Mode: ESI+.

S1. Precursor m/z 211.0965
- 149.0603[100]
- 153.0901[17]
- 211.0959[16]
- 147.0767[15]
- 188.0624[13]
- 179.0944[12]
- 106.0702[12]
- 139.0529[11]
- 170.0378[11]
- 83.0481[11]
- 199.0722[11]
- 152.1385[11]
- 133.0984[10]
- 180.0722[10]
Best ion formula, uncertain: C11H15O4+. Confidence 0.83. RT = 2.6 min.
Annotated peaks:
  m/z 211.0959 precursor
  m/z 153.0901 C9H13O2+ (loss of C2H2O2)
  m/z 149.0603 C9H9O2+ (loss of C2H6O2)
  m/z 139.0529 C11H7+ (loss of H8O4)
  m/z 83.0481 C5H7O+ (loss of C6H8O3)
Candidates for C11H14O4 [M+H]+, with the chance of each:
  2-(2-Hydroxyethoxy)ethyl benzoate, O=C(OCCOCCO)c1ccccc1: 0.20
  something else: 0.80

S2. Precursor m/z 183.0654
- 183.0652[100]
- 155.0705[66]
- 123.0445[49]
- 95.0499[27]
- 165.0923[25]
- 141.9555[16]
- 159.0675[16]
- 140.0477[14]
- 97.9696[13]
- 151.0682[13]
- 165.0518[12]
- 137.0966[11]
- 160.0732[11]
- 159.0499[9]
Composition C9H11O4+; not identified further. RT = 2.7 min

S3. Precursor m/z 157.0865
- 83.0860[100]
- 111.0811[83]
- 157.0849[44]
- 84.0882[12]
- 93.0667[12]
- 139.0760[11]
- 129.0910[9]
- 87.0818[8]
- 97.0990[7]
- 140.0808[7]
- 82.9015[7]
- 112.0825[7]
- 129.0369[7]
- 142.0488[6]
Ion C8H13O3+, likely [M+H]+ of C8H12O3; structure open. A better scan would help confirm this. Confidence 0.83. RT = 2.7 min.
Annotated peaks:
  m/z 157.0849 precursor
  m/z 139.0760 C8H11O2+ (loss of H2O)
  m/z 129.0910 C7H13O2+ (loss of CO)
  m/z 111.0811 C7H11O+ (loss of CH2O2)
  m/z 87.0818 C5H11O+ (loss of C3H2O2)
  m/z 83.0860 C6H11+ (loss of C2H2O3)
Candidates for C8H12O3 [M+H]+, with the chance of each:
  3,3,5-trimethyloxane-2,6-dione, CC1CC(C)(C)C(=O)OC1=O: 0.10
  something else: 0.90

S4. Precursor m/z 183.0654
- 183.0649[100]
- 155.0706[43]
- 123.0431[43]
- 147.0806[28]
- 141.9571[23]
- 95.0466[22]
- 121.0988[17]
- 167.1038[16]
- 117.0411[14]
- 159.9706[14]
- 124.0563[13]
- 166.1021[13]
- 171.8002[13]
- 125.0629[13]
Composition C9H11O4+; not identified further. Much of the strong signal is not assigned to this ion. RT = 2.7 min

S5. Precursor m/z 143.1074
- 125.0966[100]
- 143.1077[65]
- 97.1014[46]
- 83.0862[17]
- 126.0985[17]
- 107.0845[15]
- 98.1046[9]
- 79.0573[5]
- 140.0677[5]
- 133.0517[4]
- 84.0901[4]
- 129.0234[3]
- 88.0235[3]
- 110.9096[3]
Ion C8H15O2+, likely [M+H]+ of C8H14O2; structure open. A better scan would help confirm this. Confidence 0.75. RT = 2.8 min.
Annotated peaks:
  m/z 143.1077 precursor
  m/z 125.0966 C8H13O+ (loss of H2O)
  m/z 107.0845 C8H11+ (loss of 2 H2O)
  m/z 97.1014 C7H13+ (loss of CH2O2)
  m/z 83.0862 C6H11+ (loss of C2H4O2)
Candidates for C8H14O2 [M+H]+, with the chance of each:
  CCCC1CCCC(=O)O1: 0.26
  gamma-Octanolactone, CCCCC1CCC(=O)O1: 0.04
  something else: 0.70

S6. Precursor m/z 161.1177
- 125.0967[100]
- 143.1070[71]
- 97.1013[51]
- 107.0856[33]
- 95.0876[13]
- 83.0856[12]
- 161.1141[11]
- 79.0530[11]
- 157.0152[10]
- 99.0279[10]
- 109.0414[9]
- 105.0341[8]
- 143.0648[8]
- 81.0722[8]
Ion C8H17O3+, likely [M+H]+ of C8H16O3; structure open. A better scan would help confirm this. Confidence 0.92. RT = 2.8 min.
Annotated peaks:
  m/z 143.1070 C8H15O2+ (loss of H2O)
  m/z 125.0967 C8H13O+ (loss of 2 H2O)
  m/z 107.0856 C8H11+ (loss of 3 H2O)
  m/z 97.1013 C7H13+ (loss of CH2O2 + H2O)
  m/z 83.0856 C6H11+ (loss of C2H6O3)
  m/z 79.0530 C6H7+ (loss of C2H10O3)
Candidates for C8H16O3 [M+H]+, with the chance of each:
  3-Hydroxyoctanoic acid, CCCCCC(O)CC(=O)O: 0.23
  8-Hydroxyoctanoic acid, O=C(O)CCCCCCCO: 0.16
  7-Hydroxyoctanoic acid, CC(O)CCCCCC(=O)O: 0.09
  something else: 0.52

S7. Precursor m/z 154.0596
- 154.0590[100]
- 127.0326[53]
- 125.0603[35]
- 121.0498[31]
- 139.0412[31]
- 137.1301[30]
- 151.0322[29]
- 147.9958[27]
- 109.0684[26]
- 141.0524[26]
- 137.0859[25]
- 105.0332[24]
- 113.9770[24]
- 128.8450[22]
No confident match or formula. RT = 2.9 min

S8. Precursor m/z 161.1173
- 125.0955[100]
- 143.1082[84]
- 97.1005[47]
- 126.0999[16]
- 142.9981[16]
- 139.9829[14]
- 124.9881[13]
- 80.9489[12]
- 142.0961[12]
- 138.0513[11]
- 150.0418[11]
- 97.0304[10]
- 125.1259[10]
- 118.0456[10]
Ion C8H17O3+, likely [M+H]+ of C8H16O3; structure open. Confidence 0.90. RT = 2.9 min.
Annotated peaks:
  m/z 143.1082 C8H15O2+ (loss of H2O)
  m/z 125.0955 C8H13O+ (loss of 2 H2O)
  m/z 97.1005 C7H13+ (loss of CH2O2 + H2O)
Candidates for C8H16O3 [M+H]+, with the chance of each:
  4-Hydroxyvalproic acid, CCCC(CC(C)O)C(=O)O: 0.09
  3-hydroxy-4,5-dimethylhexanoic acid, CC(C)C(C)C(O)CC(=O)O: 0.07
  4-ethyl-3-hydroxyhexanoic acid, CCC(CC)C(O)CC(=O)O: 0.05
  3,3,4,4-tetramethyloxolane-2,5-diol, CC1(C)C(O)OC(O)C1(C)C: 0.03
  something else: 0.76

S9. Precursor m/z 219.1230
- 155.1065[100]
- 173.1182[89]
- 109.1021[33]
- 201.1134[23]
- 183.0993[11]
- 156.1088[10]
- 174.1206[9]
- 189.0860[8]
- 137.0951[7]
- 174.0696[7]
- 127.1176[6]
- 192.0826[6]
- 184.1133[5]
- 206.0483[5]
Best ion formula, uncertain: C10H19O5+. A better scan would help confirm this. Confidence 0.87. RT = 2.9 min.
Annotated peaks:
  m/z 201.1134 C10H17O4+ (loss of H2O)
  m/z 173.1182 C9H17O3+ (loss of CH2O2)
  m/z 155.1065 C9H15O2+ (loss of CH2O2 + H2O)
  m/z 137.0951 C9H13O+ (loss of CH6O4)
  m/z 109.1021 C8H13+ (loss of C2H6O5)

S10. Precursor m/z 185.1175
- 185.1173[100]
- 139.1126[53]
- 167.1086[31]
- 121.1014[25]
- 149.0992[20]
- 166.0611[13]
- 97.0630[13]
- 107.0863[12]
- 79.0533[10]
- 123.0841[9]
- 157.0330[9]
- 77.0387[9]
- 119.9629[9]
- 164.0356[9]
Composition C10H17O3+; not identified further. RT = 3.0 min

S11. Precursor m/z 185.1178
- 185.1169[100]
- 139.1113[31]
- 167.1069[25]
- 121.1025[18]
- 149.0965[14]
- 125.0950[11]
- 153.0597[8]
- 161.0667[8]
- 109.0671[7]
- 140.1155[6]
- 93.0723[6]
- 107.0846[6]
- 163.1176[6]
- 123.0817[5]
Composition C10H17O3+; not identified further. RT = 3.0 min

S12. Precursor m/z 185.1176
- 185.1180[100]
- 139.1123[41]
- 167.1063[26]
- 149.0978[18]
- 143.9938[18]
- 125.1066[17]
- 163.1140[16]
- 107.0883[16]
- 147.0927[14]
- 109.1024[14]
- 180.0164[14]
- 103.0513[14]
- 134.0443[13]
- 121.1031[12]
Composition C10H17O3+; not identified further. Much of the strong signal is not assigned to this ion. RT = 3.0 min

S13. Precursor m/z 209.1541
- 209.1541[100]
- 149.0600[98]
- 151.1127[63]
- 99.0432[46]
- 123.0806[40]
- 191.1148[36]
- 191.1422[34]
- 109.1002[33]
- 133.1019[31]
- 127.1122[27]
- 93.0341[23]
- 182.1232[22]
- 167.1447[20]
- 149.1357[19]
Composition C13H21O2+; not identified further. RT = 3.1 min

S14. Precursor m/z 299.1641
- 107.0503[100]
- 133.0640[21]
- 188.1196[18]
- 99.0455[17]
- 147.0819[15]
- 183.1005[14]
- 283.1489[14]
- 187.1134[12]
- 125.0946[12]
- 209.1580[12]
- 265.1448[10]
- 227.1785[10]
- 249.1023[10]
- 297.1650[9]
Best ion formula, uncertain: C19H23O3+. Confidence 0.82. RT = 3.2 min.
Annotated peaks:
  m/z 227.1785 C17H23+ (loss of C2O3)
  m/z 187.1134 C13H15O+ (loss of C6H8O2)
  m/z 183.1005 C10H15O3+ (loss of C9H8)
  m/z 147.0819 C10H11O+ (loss of C9H12O2)
  m/z 133.0640 C9H9O+ (loss of C10H14O2)
  m/z 107.0503 C7H7O+ (loss of C12H16O2)
  m/z 99.0455 C5H7O2+

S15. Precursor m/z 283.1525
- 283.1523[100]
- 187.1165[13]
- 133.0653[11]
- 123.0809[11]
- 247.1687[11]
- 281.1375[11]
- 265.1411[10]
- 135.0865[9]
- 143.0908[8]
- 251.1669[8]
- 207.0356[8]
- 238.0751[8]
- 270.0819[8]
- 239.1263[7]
Best ion formula, uncertain: C15H23O5+. A better scan would help confirm this. RT = 3.3 min

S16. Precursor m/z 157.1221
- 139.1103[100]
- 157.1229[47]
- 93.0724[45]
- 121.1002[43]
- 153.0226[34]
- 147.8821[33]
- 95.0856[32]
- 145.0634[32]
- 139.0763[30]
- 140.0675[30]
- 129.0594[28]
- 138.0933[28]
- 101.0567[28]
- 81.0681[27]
Composition C9H17O2+; not identified further. Much of the strong signal is not assigned to this ion. RT = 3.3 min

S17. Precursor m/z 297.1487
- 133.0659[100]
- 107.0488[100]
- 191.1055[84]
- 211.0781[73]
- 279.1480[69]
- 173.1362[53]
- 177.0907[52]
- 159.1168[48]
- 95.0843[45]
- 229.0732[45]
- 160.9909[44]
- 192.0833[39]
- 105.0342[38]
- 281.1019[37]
Best ion formula, uncertain: C19H21O3+. Much of the strong signal is not assigned to this ion. RT = 3.3 min

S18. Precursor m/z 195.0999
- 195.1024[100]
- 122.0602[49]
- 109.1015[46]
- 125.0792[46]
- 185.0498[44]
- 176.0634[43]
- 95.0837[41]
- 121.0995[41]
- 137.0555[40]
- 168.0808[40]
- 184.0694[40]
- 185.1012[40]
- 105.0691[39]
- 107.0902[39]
Mass differences fit C2H2O3 to 121.0995. By mass alone: 109.1015 C8H13+. RT = 3.3 min

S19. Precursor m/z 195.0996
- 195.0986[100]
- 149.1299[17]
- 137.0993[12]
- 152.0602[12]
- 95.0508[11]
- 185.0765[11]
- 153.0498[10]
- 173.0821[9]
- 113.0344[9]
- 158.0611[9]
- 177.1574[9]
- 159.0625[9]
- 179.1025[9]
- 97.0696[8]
Composition C9H16NaO3+; not identified further. Another ion of the same compound would help confirm this. RT = 3.5 min

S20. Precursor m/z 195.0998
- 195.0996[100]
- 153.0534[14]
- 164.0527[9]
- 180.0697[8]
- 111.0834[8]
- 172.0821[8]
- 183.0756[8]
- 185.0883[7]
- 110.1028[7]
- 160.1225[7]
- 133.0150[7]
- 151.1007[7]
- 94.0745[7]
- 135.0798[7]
Composition C9H16NaO3+; not identified further. Another ion of the same compound would help confirm this. RT = 3.5 min

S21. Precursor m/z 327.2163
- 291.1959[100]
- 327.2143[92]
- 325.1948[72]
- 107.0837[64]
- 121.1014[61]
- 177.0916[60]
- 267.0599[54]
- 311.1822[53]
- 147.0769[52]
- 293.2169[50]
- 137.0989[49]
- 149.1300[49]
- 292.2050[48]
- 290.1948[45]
Best ion formula, uncertain: C18H31O5+. A better scan would help confirm this. Much of the strong signal is not assigned to this ion. RT = 3.5 min

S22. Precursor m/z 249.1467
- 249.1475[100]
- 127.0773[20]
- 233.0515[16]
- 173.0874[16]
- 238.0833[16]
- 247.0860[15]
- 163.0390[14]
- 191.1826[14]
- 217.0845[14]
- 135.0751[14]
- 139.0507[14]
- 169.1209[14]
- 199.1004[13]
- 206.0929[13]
Best ion formula, uncertain: C13H22NaO3+. Another ion of the same compound would help confirm this. Much of the strong signal is not assigned to this ion. RT = 3.5 min

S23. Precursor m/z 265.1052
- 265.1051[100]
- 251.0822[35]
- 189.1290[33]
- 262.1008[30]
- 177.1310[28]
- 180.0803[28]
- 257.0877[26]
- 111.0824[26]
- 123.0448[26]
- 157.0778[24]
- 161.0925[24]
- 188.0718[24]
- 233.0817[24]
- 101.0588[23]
Best ion formula, uncertain: C14H17O5+. A better scan would help confirm this. Much of the strong signal is not assigned to this ion. RT = 3.6 min

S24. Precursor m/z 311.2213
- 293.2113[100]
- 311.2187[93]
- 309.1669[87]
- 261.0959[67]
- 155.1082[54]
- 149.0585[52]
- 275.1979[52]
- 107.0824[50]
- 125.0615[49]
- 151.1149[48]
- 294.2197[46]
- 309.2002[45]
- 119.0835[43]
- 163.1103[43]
Best ion formula, uncertain: C18H31O4+. RT = 3.6 min

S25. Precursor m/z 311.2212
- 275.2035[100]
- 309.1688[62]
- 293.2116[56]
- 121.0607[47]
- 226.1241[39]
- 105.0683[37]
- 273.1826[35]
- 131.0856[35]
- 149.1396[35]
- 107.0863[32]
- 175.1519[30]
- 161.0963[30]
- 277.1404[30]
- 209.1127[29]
Mass differences fit H2O to 293.2116. By mass alone: 149.1396 C5H17N4O+, 107.0863 C8H11+. RT = 3.6 min

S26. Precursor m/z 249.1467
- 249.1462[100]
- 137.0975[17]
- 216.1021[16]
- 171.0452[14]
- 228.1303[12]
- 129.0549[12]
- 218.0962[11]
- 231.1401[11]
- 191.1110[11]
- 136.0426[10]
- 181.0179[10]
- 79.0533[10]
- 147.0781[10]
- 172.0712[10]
Composition C13H22NaO3+; not identified further. Another ion of the same compound would help confirm this. RT = 3.7 min

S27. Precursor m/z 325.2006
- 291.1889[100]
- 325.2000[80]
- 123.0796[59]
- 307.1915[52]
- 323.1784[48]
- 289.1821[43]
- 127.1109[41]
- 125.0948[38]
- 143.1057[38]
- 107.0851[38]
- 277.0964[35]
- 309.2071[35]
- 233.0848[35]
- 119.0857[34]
Best ion formula, uncertain: C18H29O5+. A better scan would help confirm this. Much of the strong signal is not assigned to this ion. RT = 3.7 min

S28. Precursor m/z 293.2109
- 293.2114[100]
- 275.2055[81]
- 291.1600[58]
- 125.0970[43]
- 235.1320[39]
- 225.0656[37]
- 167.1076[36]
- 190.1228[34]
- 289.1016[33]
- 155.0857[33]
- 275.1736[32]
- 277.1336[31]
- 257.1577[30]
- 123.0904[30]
Best ion formula, uncertain: C18H29O3+. A better scan would help confirm this. Much of the strong signal is not assigned to this ion. RT = 3.7 min

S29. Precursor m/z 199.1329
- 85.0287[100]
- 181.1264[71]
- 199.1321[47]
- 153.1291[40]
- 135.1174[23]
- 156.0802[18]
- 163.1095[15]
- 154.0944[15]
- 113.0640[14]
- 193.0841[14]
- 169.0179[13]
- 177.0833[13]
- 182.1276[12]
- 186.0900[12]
Composition C11H19O3+; not identified further. Much of the strong signal is not assigned to this ion. RT = 3.8 min

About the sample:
Source: Homo sapiens
Acquired on: maXis (Bruker Daltonics maXis series)
Preparation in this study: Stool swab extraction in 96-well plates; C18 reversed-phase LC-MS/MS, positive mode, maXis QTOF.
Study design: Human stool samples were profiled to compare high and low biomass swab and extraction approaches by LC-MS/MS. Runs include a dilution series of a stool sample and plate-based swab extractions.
Material: human stool
Dataset: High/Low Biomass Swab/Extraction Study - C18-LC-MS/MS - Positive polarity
